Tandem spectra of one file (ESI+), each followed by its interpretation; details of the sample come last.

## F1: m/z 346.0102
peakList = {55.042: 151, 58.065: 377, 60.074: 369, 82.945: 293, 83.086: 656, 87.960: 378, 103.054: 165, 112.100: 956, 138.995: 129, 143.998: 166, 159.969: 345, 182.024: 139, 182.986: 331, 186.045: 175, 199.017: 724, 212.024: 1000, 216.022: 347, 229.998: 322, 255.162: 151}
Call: Low-mass fragments fit 103.054 C8H7+, 83.086 C6H11+, 58.065 C3H8N+.

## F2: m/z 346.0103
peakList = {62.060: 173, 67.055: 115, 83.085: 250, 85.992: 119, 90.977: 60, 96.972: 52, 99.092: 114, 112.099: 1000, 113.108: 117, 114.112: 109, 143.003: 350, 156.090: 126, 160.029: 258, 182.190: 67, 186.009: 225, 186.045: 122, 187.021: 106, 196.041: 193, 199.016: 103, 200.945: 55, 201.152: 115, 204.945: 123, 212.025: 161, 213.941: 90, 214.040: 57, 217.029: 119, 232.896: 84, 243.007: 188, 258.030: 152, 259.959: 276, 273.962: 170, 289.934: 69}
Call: Low-mass fragments fit 113.108 C6H13N2+, 99.092 C5H11N2+, 83.085 C6H11+, 67.055 C5H7+, 62.060 C2H8NO+.

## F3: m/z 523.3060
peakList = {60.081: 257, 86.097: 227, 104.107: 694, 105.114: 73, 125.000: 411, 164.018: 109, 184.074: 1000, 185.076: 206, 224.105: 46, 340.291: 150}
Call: Low-mass fragments fit 105.114 C3H13N4+, 104.107 C5H14NO+, 86.097 C5H12N+, 60.081 C3H10N+.

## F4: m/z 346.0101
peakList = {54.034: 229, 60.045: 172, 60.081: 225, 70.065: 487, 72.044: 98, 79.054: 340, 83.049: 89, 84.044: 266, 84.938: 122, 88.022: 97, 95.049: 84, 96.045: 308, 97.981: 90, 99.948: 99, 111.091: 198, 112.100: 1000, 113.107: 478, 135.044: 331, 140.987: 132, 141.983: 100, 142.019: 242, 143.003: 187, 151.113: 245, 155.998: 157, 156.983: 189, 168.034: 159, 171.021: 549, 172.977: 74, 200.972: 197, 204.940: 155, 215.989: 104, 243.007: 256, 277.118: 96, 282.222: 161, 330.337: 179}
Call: Low-mass fragments fit 113.107 C6H13N2+, 111.091 C6H11N2+, 96.045 C5H6NO+, 84.044 C4H6NO+, 79.054 C6H7+, 70.065 C4H8N+, 60.081 C3H10N+, 54.034 C3H4N+.

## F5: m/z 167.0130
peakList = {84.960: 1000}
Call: Likely calcium adduct ion: CaC5H7N2O2+.

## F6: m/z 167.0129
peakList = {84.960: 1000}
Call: Likely inorganic or metal-containing ion.

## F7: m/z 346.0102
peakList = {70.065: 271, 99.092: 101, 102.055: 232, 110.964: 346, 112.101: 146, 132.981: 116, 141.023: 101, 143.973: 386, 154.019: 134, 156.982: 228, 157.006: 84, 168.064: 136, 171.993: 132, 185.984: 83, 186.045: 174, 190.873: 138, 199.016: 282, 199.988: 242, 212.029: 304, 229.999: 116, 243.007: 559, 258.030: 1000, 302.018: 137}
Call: Low-mass fragments fit 102.055 C4H8NO2+, 99.092 C5H11N2+, 70.065 C4H8N+.

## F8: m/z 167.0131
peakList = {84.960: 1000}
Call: Likely inorganic or metal-containing ion.
